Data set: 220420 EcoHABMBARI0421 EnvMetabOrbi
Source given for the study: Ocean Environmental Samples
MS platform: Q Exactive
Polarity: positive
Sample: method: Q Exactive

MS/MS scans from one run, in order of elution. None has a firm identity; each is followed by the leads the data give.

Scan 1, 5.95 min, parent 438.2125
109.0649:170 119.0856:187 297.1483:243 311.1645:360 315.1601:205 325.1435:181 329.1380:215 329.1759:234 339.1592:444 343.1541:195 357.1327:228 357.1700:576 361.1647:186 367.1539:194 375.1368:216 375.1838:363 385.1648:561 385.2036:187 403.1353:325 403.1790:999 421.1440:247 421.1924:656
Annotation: C22H32NO8+; most likely C22H28O8 as [M+NH4]+. No structure assigned. (p = 0.94).
Peak assignments: 385.1648 = C22H25O6+ loss of 2 H2O + NH3 | 367.1539 = C22H23O5+ loss of H9NO3 | 361.1647 = C20H25O6+ loss of C2H7NO2 | 357.1700 = C21H25O5+ loss of CH7NO3 | 357.1327 = C20H21O6+ loss of C2H11NO2 | 343.1541 = C20H23O5+ loss of C2H9NO3 | 339.1592 = C21H23O4+ loss of CH9NO4 | 329.1759 = C20H25O4+ | 329.1380 = C19H21O5+ | 325.1435 = C20H21O4+ | 315.1601 = C19H23O4+ | 311.1645 = C20H23O3+ | 297.1483 = C19H21O3+ | 119.0856 = C9H11+ | 109.0649 = C7H9O+

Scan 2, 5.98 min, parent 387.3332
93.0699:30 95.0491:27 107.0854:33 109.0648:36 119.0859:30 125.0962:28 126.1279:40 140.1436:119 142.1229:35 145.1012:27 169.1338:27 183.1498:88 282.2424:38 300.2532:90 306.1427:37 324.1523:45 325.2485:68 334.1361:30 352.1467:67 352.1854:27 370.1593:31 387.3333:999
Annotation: By mass alone: 169.1338 C9H17N2O+, 145.1012 C11H13+, 142.1229 C8H16NO+, 140.1436 C9H18N+, 126.1279 C8H16N+, 125.0962 C8H13O+, 119.0859 C9H11+, 109.0648 C7H9O+, 107.0854 C8H11+, 95.0491 C6H7O+, 93.0699 C7H9+. Formula candidates: C20H43N4O3+ 0.13.

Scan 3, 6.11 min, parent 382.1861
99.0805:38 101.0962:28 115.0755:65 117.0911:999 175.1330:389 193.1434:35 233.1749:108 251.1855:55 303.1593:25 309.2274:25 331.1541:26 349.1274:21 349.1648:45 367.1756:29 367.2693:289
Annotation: C19H28NO7+; most likely C19H24O7 as [M+NH4]+. No structure assigned. This scan alone may not settle the call. (p = 0.92).
Peak assignments: 175.1330 = C9H19O3+ | 117.0911 = C6H13O2+ | 115.0755 = C6H11O2+

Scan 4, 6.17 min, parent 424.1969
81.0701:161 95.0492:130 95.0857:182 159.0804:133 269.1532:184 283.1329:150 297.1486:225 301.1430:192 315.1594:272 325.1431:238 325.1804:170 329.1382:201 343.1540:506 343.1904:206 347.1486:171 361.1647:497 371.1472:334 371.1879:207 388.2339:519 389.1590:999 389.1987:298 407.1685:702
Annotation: Precursor loses H2O + NH3 to 389.1590. By mass alone: 95.0857 C7H11+, 95.0492 C6H7O+, 81.0701 C6H9+.

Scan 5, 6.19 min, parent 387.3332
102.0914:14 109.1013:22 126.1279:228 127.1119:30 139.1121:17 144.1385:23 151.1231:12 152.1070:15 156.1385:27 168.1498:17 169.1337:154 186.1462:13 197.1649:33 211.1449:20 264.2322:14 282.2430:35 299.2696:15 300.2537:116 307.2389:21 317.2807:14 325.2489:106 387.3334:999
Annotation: Formula candidates: C20H43N4O3+ 0.89. Top candidate: [M+H]+ of C20H42N4O3. If C20H43N4O3+: assigned ions: 317.2807 C17H37N2O3+, 300.2537 C17H34NO3+, 299.2696 C17H35N2O2+, 282.2430 C17H32NO2+, 264.2322 C17H30NO+, 211.1449 C11H19N2O2+, 197.1649 C11H21N2O+, 169.1337 C9H17N2O+, 168.1498 C9H18N3+, 156.1385 C9H18NO+, 152.1070 C9H14NO+, 151.1231 C9H15N2+, 144.1385 C8H18NO+, 139.1121 C9H15O+, 127.1119 C8H15O+, 126.1279 C8H16N+, 109.1013 C8H13+, 102.0914 C5H12NO+.

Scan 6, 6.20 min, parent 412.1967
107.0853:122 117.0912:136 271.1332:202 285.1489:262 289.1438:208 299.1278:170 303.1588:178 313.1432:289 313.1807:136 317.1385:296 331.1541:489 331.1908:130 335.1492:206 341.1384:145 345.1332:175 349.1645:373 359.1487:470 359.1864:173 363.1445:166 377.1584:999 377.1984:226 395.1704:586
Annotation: C20H30NO8+; most likely C20H26O8 as [M+NH4]+. No structure assigned. (p = 0.97).
Peak assignments: 395.1704 = C20H27O8+ loss of NH3 | 363.1445 = C19H23O7+ loss of CH7NO | 359.1487 = C20H23O6+ loss of 2 H2O + NH3 | 349.1645 = C19H25O6+ loss of CH5NO2 | 345.1332 = C19H21O6+ loss of CH9NO2 | 341.1384 = C20H21O5+ loss of H9NO3 | 335.1492 = C18H23O6+ loss of C2H7NO2 | 331.1541 = C19H23O5+ loss of CH7NO3 | 317.1385 = C18H21O5+ loss of C2H9NO3 | 313.1432 = C19H21O4+ loss of CH9NO4 | 303.1588 = C18H23O4+ | 299.1278 = C18H19O4+ | 289.1438 = C17H21O4+ | 285.1489 = C18H21O3+ | 271.1332 = C17H19O3+ | 117.0912 = C6H13O2+ | 107.0853 = C8H11+

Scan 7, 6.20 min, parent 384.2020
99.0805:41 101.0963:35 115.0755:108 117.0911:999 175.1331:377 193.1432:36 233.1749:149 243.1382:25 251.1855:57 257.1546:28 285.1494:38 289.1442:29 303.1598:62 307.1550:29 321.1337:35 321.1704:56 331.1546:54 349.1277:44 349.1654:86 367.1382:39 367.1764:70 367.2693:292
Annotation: C19H30NO7+; most likely C19H26O7 as [M+NH4]+. No structure assigned. (p = 0.90).
Peak assignments: 367.1764 = C19H27O7+ loss of NH3 | 349.1654 = C19H25O6+ loss of H2O + NH3 | 331.1546 = C19H23O5+ loss of 2 H2O + NH3 | 321.1704 = C18H25O5+ loss of CH5NO2 | 303.1598 = C18H23O4+ loss of CH7NO3 | 233.1749 = C12H25O4+ | 175.1331 = C9H19O3+ | 117.0911 = C6H13O2+ | 115.0755 = C6H11O2+ | 99.0805 = C6H11O+

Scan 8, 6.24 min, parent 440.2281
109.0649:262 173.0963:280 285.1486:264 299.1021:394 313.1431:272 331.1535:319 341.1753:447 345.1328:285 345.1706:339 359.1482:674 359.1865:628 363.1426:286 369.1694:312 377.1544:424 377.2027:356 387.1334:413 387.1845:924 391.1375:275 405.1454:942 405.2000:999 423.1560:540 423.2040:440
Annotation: Ion formula C22H34NO8+; adduct and structure open. This scan alone may not settle the call. (p = 0.98).
Peak assignments: 369.1694 = C22H25O5+ loss of H9NO3 | 359.1865 = C21H27O5+ loss of CH7NO3 | 359.1482 = C20H23O6+ loss of C2H11NO2 | 345.1706 = C20H25O5+ loss of C2H9NO3 | 345.1328 = C19H21O6+ loss of C3H13NO2 | 341.1753 = C21H25O4+ loss of CH9NO4 | 331.1535 = C19H23O5+ | 313.1431 = C19H21O4+ | 173.0963 = C12H13O+ | 109.0649 = C7H9O+

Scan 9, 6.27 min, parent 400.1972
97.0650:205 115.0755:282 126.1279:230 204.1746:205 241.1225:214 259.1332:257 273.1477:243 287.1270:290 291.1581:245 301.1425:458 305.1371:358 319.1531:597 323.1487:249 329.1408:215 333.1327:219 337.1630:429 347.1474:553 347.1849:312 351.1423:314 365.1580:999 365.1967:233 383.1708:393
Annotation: Ion formula C19H30NO8+; adduct and structure open.

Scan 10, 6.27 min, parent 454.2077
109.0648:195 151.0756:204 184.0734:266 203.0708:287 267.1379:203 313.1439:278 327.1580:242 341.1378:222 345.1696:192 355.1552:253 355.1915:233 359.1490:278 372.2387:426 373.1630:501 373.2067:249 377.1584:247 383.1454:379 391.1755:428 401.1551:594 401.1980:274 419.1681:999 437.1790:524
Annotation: Best ion formula, uncertain: C22H32NO9+. (p = 0.81).
Peak assignments: 391.1755 = C21H27O7+ loss of CH5NO2 | 359.1490 = C20H23O6+ loss of C2H9NO3 | 355.1552 = C21H23O5+ loss of CH9NO4 | 345.1696 = C20H25O5+ | 341.1378 = C20H21O5+ | 313.1439 = C19H21O4+ | 203.0708 = C12H11O3+ | 184.0734 = C9H12O4+• | 151.0756 = C9H11O2+ | 109.0648 = C7H9O+

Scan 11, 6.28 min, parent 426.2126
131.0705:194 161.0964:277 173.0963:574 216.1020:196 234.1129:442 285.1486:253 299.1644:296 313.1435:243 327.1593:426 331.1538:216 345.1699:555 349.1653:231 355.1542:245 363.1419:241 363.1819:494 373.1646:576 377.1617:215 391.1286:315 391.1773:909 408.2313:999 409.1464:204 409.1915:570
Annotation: By mass alone: 131.0705 C6H11O3+.

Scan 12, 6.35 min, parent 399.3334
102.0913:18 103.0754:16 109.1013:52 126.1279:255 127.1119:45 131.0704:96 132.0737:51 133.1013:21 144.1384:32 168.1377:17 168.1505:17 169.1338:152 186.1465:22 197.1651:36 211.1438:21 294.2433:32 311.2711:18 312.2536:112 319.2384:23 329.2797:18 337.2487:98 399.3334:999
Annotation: Best ion formula, uncertain: C21H43N4O3+. (p = 0.52).
Peak assignments: 399.3334 = C21H43N4O3+ precursor | 329.2797 = C18H37N2O3+ loss of C3H6N2 | 312.2536 = C18H34NO3+ loss of C3H9N3 | 294.2433 = C18H32NO2+ | 211.1438 = C11H19N2O2+ | 197.1651 = C11H21N2O+ | 169.1338 = C9H17N2O+ | 168.1505 = C9H18N3+ | 168.1377 = C10H18NO+ | 144.1384 = C8H18NO+ | 133.1013 = C10H13+ | 131.0704 = C6H11O3+ | 127.1119 = C8H15O+ | 126.1279 = C8H16N+ | 109.1013 = C8H13+ | 103.0754 = C5H11O2+ | 102.0913 = C5H12NO+

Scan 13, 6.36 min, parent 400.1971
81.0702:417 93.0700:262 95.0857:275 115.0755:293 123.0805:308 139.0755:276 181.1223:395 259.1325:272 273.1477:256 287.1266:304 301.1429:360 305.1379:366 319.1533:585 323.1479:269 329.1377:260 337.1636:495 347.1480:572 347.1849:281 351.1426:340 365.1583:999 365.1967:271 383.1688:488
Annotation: C19H30NO8+; most likely C19H26O8 as [M+NH4]+. No structure assigned. (p = 0.96).
Peak assignments: 329.1377 = C19H21O5+ loss of H9NO3 | 305.1379 = C17H21O5+ loss of C2H9NO3 | 301.1429 = C18H21O4+ loss of CH9NO4 | 259.1325 = C16H19O3+ | 181.1223 = C11H17O2+ | 139.0755 = C8H11O2+ | 123.0805 = C8H11O+ | 115.0755 = C6H11O2+ | 95.0857 = C7H11+ | 93.0700 = C7H9+ | 81.0702 = C6H9+

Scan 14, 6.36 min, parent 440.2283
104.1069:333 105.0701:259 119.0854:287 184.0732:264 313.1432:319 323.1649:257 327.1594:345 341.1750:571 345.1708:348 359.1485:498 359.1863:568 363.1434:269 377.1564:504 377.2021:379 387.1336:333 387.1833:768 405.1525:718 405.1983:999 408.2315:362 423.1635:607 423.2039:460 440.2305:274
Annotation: Ion formula C22H34NO8+; adduct and structure open. (p = 0.94).
Peak assignments: 440.2305 = C22H34NO8+ precursor | 363.1434 = C19H23O7+ loss of C3H11NO | 359.1863 = C21H27O5+ loss of CH7NO3 | 359.1485 = C20H23O6+ loss of C2H11NO2 | 345.1708 = C20H25O5+ loss of C2H9NO3 | 341.1750 = C21H25O4+ loss of CH9NO4 | 327.1594 = C20H23O4+ | 323.1649 = C21H23O3+ | 313.1432 = C19H21O4+ | 184.0732 = C9H12O4+• | 119.0854 = C9H11+ | 105.0701 = C8H9+

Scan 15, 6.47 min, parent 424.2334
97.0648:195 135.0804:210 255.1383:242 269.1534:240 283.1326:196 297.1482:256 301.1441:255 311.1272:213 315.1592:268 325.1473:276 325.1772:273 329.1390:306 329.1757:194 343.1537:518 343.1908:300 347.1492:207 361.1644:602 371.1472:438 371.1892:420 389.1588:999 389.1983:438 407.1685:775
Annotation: C22H34NO7+; most likely C22H30O7 as [M+NH4]+. No structure assigned. This scan alone may not settle the call. (p = 0.86).
Peak assignments: 361.1644 = C20H25O6+ loss of C2H9NO | 347.1492 = C19H23O6+ loss of C3H11NO | 343.1908 = C21H27O4+ loss of CH7NO3 | 343.1537 = C20H23O5+ loss of C2H11NO2 | 329.1757 = C20H25O4+ loss of C2H9NO3 | 329.1390 = C19H21O5+ loss of C3H13NO2 | 315.1592 = C19H23O4+ | 311.1272 = C19H19O4+ | 297.1482 = C19H21O3+ | 135.0804 = C9H11O+ | 97.0648 = C6H9O+

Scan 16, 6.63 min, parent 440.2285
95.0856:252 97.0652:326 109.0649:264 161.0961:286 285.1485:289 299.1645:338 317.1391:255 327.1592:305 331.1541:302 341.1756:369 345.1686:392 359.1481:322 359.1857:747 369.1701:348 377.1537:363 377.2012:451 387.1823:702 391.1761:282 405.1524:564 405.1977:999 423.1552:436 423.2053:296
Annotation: C22H34NO8+; most likely C22H30O8 as [M+NH4]+. No structure assigned. (p = 0.95).
Peak assignments: 391.1761 = C21H27O7+ loss of CH7NO | 369.1701 = C22H25O5+ loss of H9NO3 | 359.1857 = C21H27O5+ loss of CH7NO3 | 359.1481 = C20H23O6+ loss of C2H11NO2 | 341.1756 = C21H25O4+ loss of CH9NO4 | 331.1541 = C19H23O5+ | 327.1592 = C20H23O4+ | 299.1645 = C19H23O3+ | 161.0961 = C11H13O+ | 109.0649 = C7H9O+ | 97.0652 = C6H9O+ | 95.0856 = C7H11+

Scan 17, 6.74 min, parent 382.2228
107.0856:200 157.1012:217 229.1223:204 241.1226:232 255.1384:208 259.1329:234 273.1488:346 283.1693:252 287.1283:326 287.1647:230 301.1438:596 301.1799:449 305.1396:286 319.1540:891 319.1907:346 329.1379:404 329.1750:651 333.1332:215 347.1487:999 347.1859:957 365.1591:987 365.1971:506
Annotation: C20H32NO6+; most likely C20H28O6 as [M+NH4]+. No structure assigned. (p = 0.97).
Peak assignments: 365.1971 = C20H29O6+ loss of NH3 | 347.1859 = C20H27O5+ loss of H2O + NH3 | 329.1750 = C20H25O4+ loss of 2 H2O + NH3 | 319.1907 = C19H27O4+ loss of CH5NO2 | 319.1540 = C18H23O5+ loss of C2H9NO | 305.1396 = C17H21O5+ loss of C3H11NO | 301.1799 = C19H25O3+ loss of CH7NO3 | 301.1438 = C18H21O4+ loss of C2H11NO2 | 287.1647 = C18H23O3+ loss of C2H9NO3 | 287.1283 = C17H19O4+ loss of C3H13NO2 | 283.1693 = C19H23O2+ loss of CH9NO4 | 273.1488 = C17H21O3+ | 255.1384 = C17H19O2+ | 157.1012 = C12H13+ | 107.0856 = C8H11+

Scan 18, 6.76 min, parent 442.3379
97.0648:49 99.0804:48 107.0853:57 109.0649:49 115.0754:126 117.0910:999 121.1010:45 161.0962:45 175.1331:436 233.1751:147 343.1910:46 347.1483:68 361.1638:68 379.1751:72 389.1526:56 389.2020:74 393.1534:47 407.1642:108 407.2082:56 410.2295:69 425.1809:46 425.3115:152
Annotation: Tentatively PPG (7), CC(O)COC(C)COC(C)COC(C)COC(C)COC(C)COC(C)CO (C21H44O8, [M+NH4]+). (p = 0.70).
Possible structures for C21H44O8 [M+NH4]+ (probability): PPG (7), CC(O)COC(C)COC(C)COC(C)COC(C)COC(C)COC(C)CO 0.70 | CC(O)COCC(C)OCC(C)OCC(C)OCC(C)OCC(C)OCC(C)O 0.04 | something else 0.26
Peak assignments: 425.3115 = C21H45O8+ loss of NH3 | 233.1751 = C12H25O4+ | 175.1331 = C9H19O3+ | 161.0962 = C11H13O+ | 121.1010 = C9H13+ | 117.0910 = C6H13O2+ | 115.0754 = C6H11O2+ | 109.0649 = C7H9O+ | 107.0853 = C8H11+ | 99.0804 = C6H11O+ | 97.0648 = C6H9O+

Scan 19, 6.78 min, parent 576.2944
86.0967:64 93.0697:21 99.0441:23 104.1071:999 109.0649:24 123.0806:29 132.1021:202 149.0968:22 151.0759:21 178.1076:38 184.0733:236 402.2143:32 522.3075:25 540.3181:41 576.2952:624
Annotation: By mass alone: 132.1021 C6H14NO2+, 104.1071 C5H14NO+, 86.0967 C5H12N+.

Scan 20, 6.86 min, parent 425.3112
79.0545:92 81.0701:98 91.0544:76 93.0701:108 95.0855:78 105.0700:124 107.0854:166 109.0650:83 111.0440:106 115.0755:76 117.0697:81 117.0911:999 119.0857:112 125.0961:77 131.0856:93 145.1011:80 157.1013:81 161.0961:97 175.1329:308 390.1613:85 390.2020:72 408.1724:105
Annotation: [M+H]+ of C21H44O8; probably PPG (7), CC(O)COC(C)COC(C)COC(C)COC(C)COC(C)COC(C)CO or a near isomer. (p = 0.79).
Possible structures for C21H44O8 [M+H]+ (probability): PPG (7), CC(O)COC(C)COC(C)COC(C)COC(C)COC(C)COC(C)CO 0.32 | something else 0.68
Peak assignments: 175.1329 = C9H19O3+ | 161.0961 = C11H13O+ | 157.1013 = C12H13+ | 145.1011 = C11H13+ | 131.0856 = C10H11+ | 125.0961 = C8H13O+ | 119.0857 = C9H11+ | 117.0911 = C6H13O2+ | 117.0697 = C9H9+ | 115.0755 = C6H11O2+ | 111.0440 = C6H7O2+ | 109.0650 = C7H9O+ | 107.0854 = C8H11+ | 105.0700 = C8H9+ | 95.0855 = C7H11+ | 93.0701 = C7H9+ | 91.0544 = C7H7+ | 81.0701 = C6H9+ | 79.0545 = C6H7+

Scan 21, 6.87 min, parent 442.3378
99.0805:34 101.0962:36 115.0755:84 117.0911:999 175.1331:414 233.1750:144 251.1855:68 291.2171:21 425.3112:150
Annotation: [M+NH4]+ of C21H44O8, probably PPG (7), CC(O)COC(C)COC(C)COC(C)COC(C)COC(C)COC(C)CO. Likely class: Organooxygen compounds. (p = 0.76).
Possible structures for C21H44O8 [M+NH4]+ (probability): PPG (7), CC(O)COC(C)COC(C)COC(C)COC(C)COC(C)COC(C)CO 0.76 | CC(O)COCC(C)OCC(C)OCC(C)OCC(C)OCC(C)OCC(C)O 0.04 | something else 0.20
Peak assignments: 425.3112 = C21H45O8+ loss of NH3 | 251.1855 = C12H27O5+ | 233.1750 = C12H25O4+ | 175.1331 = C9H19O3+ | 117.0911 = C6H13O2+ | 115.0755 = C6H11O2+

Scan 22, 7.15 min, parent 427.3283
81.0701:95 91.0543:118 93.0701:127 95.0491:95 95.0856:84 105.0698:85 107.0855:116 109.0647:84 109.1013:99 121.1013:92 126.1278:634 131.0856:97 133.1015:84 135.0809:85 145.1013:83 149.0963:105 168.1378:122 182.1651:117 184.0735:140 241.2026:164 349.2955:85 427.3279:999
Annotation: Formula candidates: C22H43N4O4+ 0.50. Top candidate: [M+H]+ of C22H42N4O4. If C22H43N4O4+: fragments: 349.2955 C20H37N4O+, 241.2026 C12H25N4O+, 182.1651 C10H20N3+, 168.1378 C10H18NO+, 149.0963 C10H13O+, 145.1013 C11H13+, 135.0809 C9H11O+, 133.1015 C10H13+, 131.0856 C10H11+, 126.1278 C8H16N+, 121.1013 C9H13+, 109.1013 C8H13+, 109.0647 C7H9O+, 107.0855 C8H11+, 105.0698 C8H9+, 95.0856 C7H11+, 95.0491 C6H7O+, 93.0701 C7H9+, 91.0543 C7H7+, 81.0701 C6H9+.
